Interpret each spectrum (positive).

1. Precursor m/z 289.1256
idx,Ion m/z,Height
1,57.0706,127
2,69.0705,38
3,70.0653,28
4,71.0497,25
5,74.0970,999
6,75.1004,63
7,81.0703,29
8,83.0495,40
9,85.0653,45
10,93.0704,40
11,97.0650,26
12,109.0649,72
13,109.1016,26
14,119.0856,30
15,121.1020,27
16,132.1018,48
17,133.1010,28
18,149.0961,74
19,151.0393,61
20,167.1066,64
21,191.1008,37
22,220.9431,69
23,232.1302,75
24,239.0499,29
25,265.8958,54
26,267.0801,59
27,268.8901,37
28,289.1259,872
Fragments with one fitting formula: 149.0961 C10H13O+, 109.0649 C7H9O+, 74.0970 C4H12N+. No formula scored well. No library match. Observed at 1.6 min.

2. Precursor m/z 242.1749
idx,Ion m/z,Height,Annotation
1,55.9351,110,
2,57.0705,126,C4H9+
3,58.0657,97,C3H8N+
4,74.0971,999,C4H12N+
5,81.0703,176,C6H9+
6,93.0701,121,C7H9+
7,95.0494,130,C6H7O+
8,95.0859,205,C7H11+
9,96.0447,117,C5H6NO+
10,97.0651,105,C6H9O+
11,101.0600,136,C5H9O2+
12,105.0701,105,C8H9+
13,107.0856,177,C8H11+
14,109.0647,109,C7H9O+
15,111.0804,119,C7H11O+
16,114.0553,181,C5H8NO2+
17,119.0855,105,C9H11+
18,121.1016,193,
19,123.0804,170,C8H11O+
20,125.0598,132,C7H9O2+
21,125.0960,163,C8H13O+
22,147.0802,116,C10H11O+ (C3H13NO2 lost)
23,149.0956,101,C10H13O+ (C3H11NO2 lost)
24,165.0915,243,C10H13O2+ (C3H11NO lost)
25,165.1269,97,C11H17O+ (C2H7NO2 lost)
26,167.1067,129,C10H15O2+ (C3H9NO lost)
27,183.1007,174,
28,196.9323,105,
Likely formula C13H23NO3 ([M+H]+, ion C13H24NO3+). Observed at 1.6 min.

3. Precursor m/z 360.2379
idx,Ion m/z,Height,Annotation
1,57.0705,82,C4H9+
2,59.0497,21,
3,73.0288,89,C3H5O2+
4,74.0970,999,C4H12N+
5,75.1002,48,
6,81.0701,20,
7,84.0811,25,
8,85.0652,32,
9,87.0444,27,
10,99.0443,25,
11,102.0917,26,
12,115.0389,30,
13,123.1166,37,
14,129.0914,24,
15,159.0650,56,C7H11O4+
16,176.0914,33,
17,216.1230,185,C10H18NO4+
18,217.1262,27,
19,219.8274,31,
20,219.8525,22,
21,341.1160,28,
22,360.2369,69,precursor
Tentative composition C18H34NO6+. This scan alone may not settle the call. Observed at 1.6 min.

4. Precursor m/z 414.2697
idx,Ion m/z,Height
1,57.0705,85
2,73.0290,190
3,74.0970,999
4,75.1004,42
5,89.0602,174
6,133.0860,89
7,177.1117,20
Tentative formulas, best first: C18H40NO9+ (66% of fragment height). Under C18H40NO9+: fragments: 89.0602 C4H9O2+, 73.0290 C3H5O2+, 57.0705 C4H9+. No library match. Observed at 1.7 min.

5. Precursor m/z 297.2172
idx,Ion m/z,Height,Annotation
1,57.0706,105,C4H9+
2,74.0970,999,C4H12N+
3,75.1003,29,
4,81.0704,64,C6H9+
5,84.0813,43,C5H10N+
6,86.0969,519,C5H12N+
7,87.1002,27,
8,102.0917,80,C5H12NO+
9,107.0860,25,
10,112.1123,22,
11,115.0390,26,
12,123.1170,149,C9H15+
Tentative composition C16H29N2O3+. Observed at 1.8 min.

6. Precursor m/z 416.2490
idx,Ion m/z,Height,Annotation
1,57.0706,148,C4H9+
2,71.0861,82,C5H11+
3,73.0290,619,C3H5O2+
4,74.0319,20,
5,74.0970,999,
6,75.1000,52,
7,85.0652,25,
8,85.1015,39,
9,87.0442,25,
10,89.0602,579,C4H9O2+
11,109.0647,23,
12,133.0861,231,
13,134.0902,21,
14,149.0235,92,C8H5O3+
15,177.1118,49,C8H17O4+
Tentative composition C17H38NO10+. Observed at 1.8 min.

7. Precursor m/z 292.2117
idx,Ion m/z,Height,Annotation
1,57.0705,112,C4H9+
2,58.0657,64,
3,60.0450,65,
4,62.0606,67,
5,74.0970,999,
6,81.0706,126,C6H9+
7,85.0652,76,C5H9O+
8,93.0701,82,C7H9+
9,95.0857,72,C7H11+
10,99.0444,80,C5H7O2+
11,102.0918,265,
12,107.0858,64,C8H11+
13,109.0648,53,C7H9O+
14,119.0854,52,C9H11+
15,123.0802,51,C8H11O+
16,123.1167,160,C9H15+
17,131.0855,54,
18,133.1010,53,
19,145.0494,78,C6H9O4+
20,157.1012,75,C12H13+
21,159.1164,82,
22,162.1271,87,C11H16N+
23,175.1119,51,C12H15O+
24,193.1385,124,
25,199.1475,56,
26,202.1073,191,
27,217.1578,91,
28,235.1684,50,
Tentative composition C14H30NO5+. Observed at 1.8 min.

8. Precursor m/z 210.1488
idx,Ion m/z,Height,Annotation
1,60.0451,769,C2H6NO+
2,69.0706,268,C5H9+
3,71.0497,320,C4H7O+
4,81.0704,435,C6H9+
5,93.0703,555,C7H9+
6,95.0496,466,C6H7O+
7,95.0859,302,C7H11+
8,97.0652,232,C6H9O+
9,98.0969,351,C6H12N+
10,99.0444,645,C5H7O2+
11,105.0704,268,C8H9+
12,107.0858,644,C8H11+
13,109.0652,585,C7H9O+
14,109.1013,246,C8H13+
15,123.0806,208,C8H11O+ (C4H9NO lost)
16,133.1013,784,
17,135.0806,214,C9H11O+ (C3H9NO lost)
18,135.1170,303,C10H15+ (C2H5NO2 lost)
19,149.0957,208,C10H13O+ (C2H7NO lost)
20,150.0911,213,C9H12NO+ (C3H8O lost)
21,151.1116,403,C10H15O+ (C2H5NO lost)
22,152.0703,373,C8H10NO2+ (C4H10 lost)
23,152.1059,247,
24,153.0909,330,C9H13O2+ (C3H7N lost)
25,176.9738,421,
26,187.9172,240,
27,204.9688,647,
28,210.1487,999,precursor
Tentative composition C12H20NO2+. Observed at 1.8 min.

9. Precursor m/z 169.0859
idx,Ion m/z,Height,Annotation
1,55.0549,455,C4H7+
2,57.0341,285,C3H5O+
3,60.0450,339,
4,67.0548,384,C5H7+
5,72.0450,788,
6,79.0549,377,C6H7+ (C3H6O3 lost)
7,81.0704,780,C6H9+ (C3H4O3 lost)
8,83.0861,650,C6H11+ (C3H2O3 lost)
9,89.0714,913,
10,89.9403,409,
11,93.0703,809,C7H9+ (C2H4O3 lost)
12,95.0859,523,C7H11+ (C2H2O3 lost)
13,97.1015,397,C7H13+ (C2O3 lost)
14,107.0858,999,C8H11+ (CH2O3 lost)
15,109.0651,911,C7H9O+ (C2H4O2 lost)
16,109.1014,534,
17,111.0443,823,C6H7O2+ (C3H6O lost)
18,111.0807,542,C7H11O+ (C2H2O2 lost)
19,113.0963,492,C7H13O+ (C2O2 lost)
20,123.0805,919,C8H11O+ (CH2O2 lost)
21,123.1170,281,
22,125.0963,627,C8H13O+ (CO2 lost)
23,128.9508,621,
24,130.9666,525,
25,146.9616,292,
26,148.9770,988,
27,151.0754,353,C9H11O2+ (H2O lost)
28,169.0856,352,precursor
Likely formula C9H12O3 ([M+H]+, ion C9H13O3+). Observed at 1.9 min.
Possible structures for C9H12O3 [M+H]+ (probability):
methylhexahydrophthalic anhydride, CC12CCCCC1C(=O)OC2=O, p=0.14
5-methyl-3a,4,5,6,7,7a-hexahydro-2-benzofuran-1,3-dione, CC1CCC2C(=O)OC(=O)C2C1, p=0.04
Salinilactone E, CC(C)C(=O)C12CC1COC2=O, p=0.03
none of these, p=0.79

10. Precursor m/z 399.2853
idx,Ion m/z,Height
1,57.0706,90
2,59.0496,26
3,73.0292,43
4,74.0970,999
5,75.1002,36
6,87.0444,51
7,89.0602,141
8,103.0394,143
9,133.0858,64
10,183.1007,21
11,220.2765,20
Tentative formulas, best first: C21H39N2O5+ (66% of fragment height). The first would be C21H38N2O5 as [M+H]+. Under C21H39N2O5+: fragments: 103.0394 C4H7O3+, 87.0444 C4H7O2+, 74.0970 C4H12N+, 73.0292 C3H5O2+, 57.0706 C4H9+. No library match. Observed at 1.9 min.

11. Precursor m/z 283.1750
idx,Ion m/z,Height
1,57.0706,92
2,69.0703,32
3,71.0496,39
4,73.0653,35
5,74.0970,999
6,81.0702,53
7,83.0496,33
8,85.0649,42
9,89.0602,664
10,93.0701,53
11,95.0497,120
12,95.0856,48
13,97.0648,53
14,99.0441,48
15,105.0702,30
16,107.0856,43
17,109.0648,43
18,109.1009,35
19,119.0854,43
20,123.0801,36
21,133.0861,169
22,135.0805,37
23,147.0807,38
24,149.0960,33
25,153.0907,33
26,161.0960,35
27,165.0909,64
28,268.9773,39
Tentative composition C12H27O7+. Much of the strong signal is not assigned to this ion. Observed at 1.9 min.

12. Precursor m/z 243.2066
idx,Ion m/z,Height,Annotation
1,57.0704,109,C4H9+
2,58.0657,81,C3H8N+
3,60.0450,115,C2H6NO+
4,67.0547,64,C5H7+
5,69.0705,68,C5H9+
6,71.0496,60,C4H7O+
7,74.0970,999,C4H12N+
8,81.0703,109,C6H9+
9,83.0495,75,C5H7O+
10,86.0605,90,C4H8NO+
11,86.0971,71,C5H12N+
12,93.0698,84,C7H9+
13,95.0492,77,C6H7O+
14,95.0861,122,C7H11+
15,105.0701,60,C8H9+
16,107.0857,95,C8H11+
17,109.0650,72,C7H9O+
18,109.1012,103,C8H13+
19,120.0560,63,
20,121.1014,94,
21,123.0803,65,C8H11O+
22,127.0755,167,C7H11O2+
23,133.1012,64,
24,140.1066,80,C8H14NO+
25,142.1229,67,C8H16NO+
26,144.1380,77,C8H18NO+ (C5H9NO lost)
27,165.0911,62,
28,167.1061,61,
Tentative composition C13H27N2O2+. The call may need more than this one scan. Observed at 2.0 min.

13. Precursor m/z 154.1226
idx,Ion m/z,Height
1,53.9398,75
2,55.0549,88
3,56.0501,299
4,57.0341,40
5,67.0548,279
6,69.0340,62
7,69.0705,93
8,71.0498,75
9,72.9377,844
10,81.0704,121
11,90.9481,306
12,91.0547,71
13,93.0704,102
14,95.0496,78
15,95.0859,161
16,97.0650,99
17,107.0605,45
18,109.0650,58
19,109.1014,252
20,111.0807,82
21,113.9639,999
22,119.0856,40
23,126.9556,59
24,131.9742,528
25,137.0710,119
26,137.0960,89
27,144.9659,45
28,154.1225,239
Ion formula C9H16NO+; adduct and structure open. Much of the strong signal is not assigned to this ion. Observed at 2.0 min.

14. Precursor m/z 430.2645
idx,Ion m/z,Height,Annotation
1,57.0704,112,C4H9+
2,59.0497,33,
3,60.0055,24,
4,71.0856,24,
5,73.0290,127,C3H5O2+
6,73.0473,26,
7,74.0970,999,
8,75.1004,51,
9,87.0445,134,C4H7O2+
10,89.0602,466,C4H9O2+
11,91.0578,32,
12,98.9844,55,
13,103.0394,361,C4H7O3+
14,103.9508,22,
15,107.0706,24,
16,131.0704,39,
17,133.0861,238,
18,177.1116,74,C8H17O4+
19,224.2753,35,
20,263.1625,27,
21,391.1689,31,
Tentative composition C18H40NO10+. Observed at 2.0 min.

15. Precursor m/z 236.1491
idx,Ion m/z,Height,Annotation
1,55.9350,245,
2,59.0498,449,C3H7O+
3,71.0497,129,C4H7O+
4,81.0705,200,C6H9+
5,87.0445,999,C4H7O2+
6,89.0600,155,C4H9O2+
7,93.0705,148,C7H9+
8,95.0859,185,C7H11+
9,99.0443,130,C5H7O2+
10,105.0701,156,C8H9+
11,107.0859,184,C8H11+
12,109.0651,156,C7H9O+
13,119.0860,208,C9H11+
14,121.0648,120,C8H9O+
15,121.1014,143,
16,131.0855,149,
17,133.1012,191,
18,135.0805,174,C9H11O+
19,137.0958,124,C9H13O+ (CH9NO4 lost)
20,149.0961,160,
21,161.0960,170,
22,177.0907,178,
23,179.1060,146,
24,183.9119,175,
25,191.1066,152,
26,196.1334,208,
27,213.9224,227,
28,219.1014,141,
Tentative composition C10H22NO5+. Observed at 2.0 min.

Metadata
Source given for the study: environmental samples
Mass spectrometer: Q Exactive HF
Preparation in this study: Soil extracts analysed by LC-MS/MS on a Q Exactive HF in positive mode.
Material: forest soil
Setting: forest
Method: positive mode LC-MS/MS, Q Exactive HF
Project: Tuebingen Forest Soil Meta-Metabolome
